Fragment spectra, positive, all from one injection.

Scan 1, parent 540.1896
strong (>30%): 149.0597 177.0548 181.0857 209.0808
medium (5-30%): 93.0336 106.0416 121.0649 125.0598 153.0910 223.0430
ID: Fragments with one fitting formula: 125.0598 C7H9O2+, 121.0649 C8H9O+, 93.0336 C6H5O+. No formula scored well. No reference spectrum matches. tR 2.4 min.

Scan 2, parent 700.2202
strong (>30%): 313.0811 [C16H13N2O5+] 341.0770 [C17H13N2O6+] 359.0872 [C17H15N2O7+]
ID: Tentative composition C29H38N3O17+. Confidence 0.57. tR 2.4 min.

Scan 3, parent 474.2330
strong (>30%): 216.1232 [C10H18NO4+] 474.2325 [precursor]
medium (5-30%): 81.0702 [C6H9+] 99.0441 [C5H7O2+] 115.0391 [C5H7O3+] 123.1169 [C9H15+] 159.0652 [C7H11O4+] 260.1112
weak (<5%): 84.0807 [C5H10N+] 91.9290 457.1624
ID: Tentative composition C22H36NO10+. Confidence 0.50. tR 2.3 min.

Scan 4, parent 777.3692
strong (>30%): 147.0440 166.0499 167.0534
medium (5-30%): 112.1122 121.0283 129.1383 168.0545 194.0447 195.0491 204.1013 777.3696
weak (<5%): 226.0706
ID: Fragments with one fitting formula: 129.1383 C7H17N2+, 112.1122 C7H14N+. No formula scored well. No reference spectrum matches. tR 2.4 min.

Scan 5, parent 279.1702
strong (>30%): 86.0965 [C5H12N+ (C10H11NO3 lost)] 120.0808 [C8H10N+ (C7H13NO3 lost)]
medium (5-30%): 80.9478 149.0234 [C8H5O3+ (C7H18N2 lost)] 166.0862 [C9H12NO2+ (C6H11NO lost)] 219.0566
ID: Tentatively H-Leu-Phe-OH, CC(C)CC(N)C(=O)NC(Cc1ccccc1)C(=O)O or a related isomer (C15H22N2O3, [M+H]+). Class: Carboxylic acids and derivatives. Confidence 0.52. tR 2.3 min.
Possible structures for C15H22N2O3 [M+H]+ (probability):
H-Leu-Phe-OH, CC(C)CC(N)C(=O)NC(Cc1ccccc1)C(=O)O: 52%
H-Ile-Phe, CCC(C)C(N)C(=O)NC(Cc1ccccc1)C(=O)O: 6%
none of these: 42%

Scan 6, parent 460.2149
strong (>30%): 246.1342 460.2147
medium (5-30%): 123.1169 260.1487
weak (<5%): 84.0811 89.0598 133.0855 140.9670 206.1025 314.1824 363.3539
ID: Tentative formulas, best first: C19H35NNaO10+ (85% of fragment height). Top candidate: [M+Na]+ of C19H35NO10. Under C19H35NNaO10+: fragment formulas: 260.1487 C12H22NO5+, 246.1342 C11H20NO5+, 206.1025 C8H16NO5+, 140.9670 CHO8+, 133.0855 C6H13O3+, 123.1169 C9H15+, 89.0598 C4H9O2+, 84.0811 C5H10N+. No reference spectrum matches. tR 2.5 min.

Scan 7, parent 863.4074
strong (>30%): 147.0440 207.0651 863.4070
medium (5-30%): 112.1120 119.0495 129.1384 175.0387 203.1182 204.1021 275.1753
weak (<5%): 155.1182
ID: Fragments with one fitting formula: 129.1384 C7H17N2+, 112.1120 C7H14N+. No formula scored well. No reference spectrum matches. tR 2.5 min.

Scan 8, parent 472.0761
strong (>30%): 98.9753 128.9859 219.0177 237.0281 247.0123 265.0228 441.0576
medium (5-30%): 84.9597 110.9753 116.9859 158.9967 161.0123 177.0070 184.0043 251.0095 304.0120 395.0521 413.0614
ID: Likely metal adduct ion. Confidence 0.78. tR 2.4 min.

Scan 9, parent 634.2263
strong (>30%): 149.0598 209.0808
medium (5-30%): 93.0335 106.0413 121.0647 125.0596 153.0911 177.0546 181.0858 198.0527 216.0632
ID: Fragments with one fitting formula: 153.0911 C9H13O2+, 125.0596 C7H9O2+, 121.0647 C8H9O+, 93.0335 C6H5O+. Tentative formulas, best first: C27H41NO14P+ (100% of fragment height); C32H37NNaO11+ (100% of fragment height). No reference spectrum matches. tR 2.3 min.

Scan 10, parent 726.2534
strong (>30%): 149.0596 [C9H9O2+] 177.0546 [C10H9O3+] 179.0482 181.0860 [C10H13O3+] 209.0807 [C11H13O4+] 308.0902 [C10H18N3O6S+]
medium (5-30%): 76.0216 [C2H6NS+] 93.0336 [C6H5O+] 121.0645 [C8H9O+] 130.0495 [C5H8NO3+] 153.0907 [C9H13O2+] 162.0220 [C5H8NO3S+] 223.0426 [C11H11O3S+] 233.0586 [C8H13N2O4S+]
weak (<5%): 125.0594 [C7H9O2+]
ID: Tentative composition C32H44N3O14S+. Class: Carboxylic acids and derivatives. Confidence 0.84. tR 2.5 min.
Possible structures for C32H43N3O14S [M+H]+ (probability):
COc1cc(C(SCC(NC(=O)CCC(N)C(=O)O)C(=O)NCC(=O)O)C(CO)Oc2c(OC)cc(C=CCO)cc2OC)cc(OC)c1O (in silico): 12%
none of these: 88%

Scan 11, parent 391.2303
strong (>30%): 149.0234 [C8H5O3+] 391.2305 [precursor]
medium (5-30%): 166.0495 [C8H8NO3+] 177.0888 [C7H9N6+] 194.0449 [C9H8NO4+ (C6H23N5O2 lost)] 207.0994 [C8H11N6O+ (C7H20O5 lost)]
weak (<5%): 102.8610 352.3526
ID: Ion C15H31N6O6+, likely [M+H]+ of C15H30N6O6; structure open. This scan alone may not settle the call. Confidence 0.71. tR 2.5 min.
Possible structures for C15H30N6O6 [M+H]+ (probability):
Hexa(methoxymethyl)melamine, COCN(COC)c1nc(N(COC)COC)nc(N(COC)COC)n1: 22%
none of these: 78%

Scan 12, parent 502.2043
strong (>30%): 232.0706 [C11H13NaO4+•] 502.2046 [precursor]
medium (5-30%): 233.0785 [C11H14NaO4+] 262.1046 [C12H17NNaO4+] 292.1149 [C13H19NNaO5+]
weak (<5%): 217.0468 [C10H10NaO4+] 248.0898 [C11H15NNaO4+]
ID: Ion C24H33NNaO9+, likely [M+Na]+ of C24H33NO9; structure open. Confidence 0.79. tR 2.5 min.
Possible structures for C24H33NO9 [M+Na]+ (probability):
COc1cc(C(NCCO)C(CO)Oc2c(OC)cc(C=CCO)cc2OC)cc(OC)c1O (in silico): 20%
none of these: 80%

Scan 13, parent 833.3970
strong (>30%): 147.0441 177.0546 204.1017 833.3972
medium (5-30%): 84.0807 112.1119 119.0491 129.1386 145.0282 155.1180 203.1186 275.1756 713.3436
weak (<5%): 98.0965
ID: Fragments with one fitting formula: 155.1180 C8H15N2O+, 129.1386 C7H17N2+, 112.1119 C7H14N+, 84.0807 C5H10N+. No formula scored well. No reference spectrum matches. tR 2.6 min.

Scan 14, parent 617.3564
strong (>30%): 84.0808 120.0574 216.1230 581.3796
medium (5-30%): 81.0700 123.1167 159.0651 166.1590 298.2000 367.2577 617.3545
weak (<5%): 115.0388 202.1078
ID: Neutral losses: HCl to 581.3796. Fragments with one fitting formula: 166.1590 C11H20N+, 159.0651 C7H11O4+, 123.1167 C9H15+, 84.0808 C5H10N+, 81.0700 C6H9+. Commonly read as 84.0808 (lysine or pipecolate immonium), though other structures fit. No formula scored well. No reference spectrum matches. tR 2.6 min.

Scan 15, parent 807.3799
strong (>30%): 147.0440 [C9H7O2+] 807.3809 [precursor]
medium (5-30%): 84.0810 [C5H10N+] 112.1120 [C7H14N+] 119.0492 [C8H7O+] 129.1386 [C7H17N2+] 151.0390 [C8H7O3+] 166.0502 [C8H8NO3+] 203.1185 [C12H15N2O+] 204.1020 [C12H14NO2+] 275.1747 [C16H23N2O2+]
weak (<5%): 91.0542 [C7H7+] 687.3228 [C34H47N4O11+ (C8H8O lost)]
ID: Tentative composition C42H55N4O12+. Confidence 0.53. tR 2.4 min.

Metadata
Organism: Zea mays, Bacillus subtilis
Instrument: Q-Exactive
Study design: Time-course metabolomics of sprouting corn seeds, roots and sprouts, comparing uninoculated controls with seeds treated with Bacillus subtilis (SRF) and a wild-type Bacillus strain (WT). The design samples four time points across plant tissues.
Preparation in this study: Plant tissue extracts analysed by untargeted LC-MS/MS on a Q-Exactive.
Time: time point T1
Material: root
Project: Corn Time Laps II
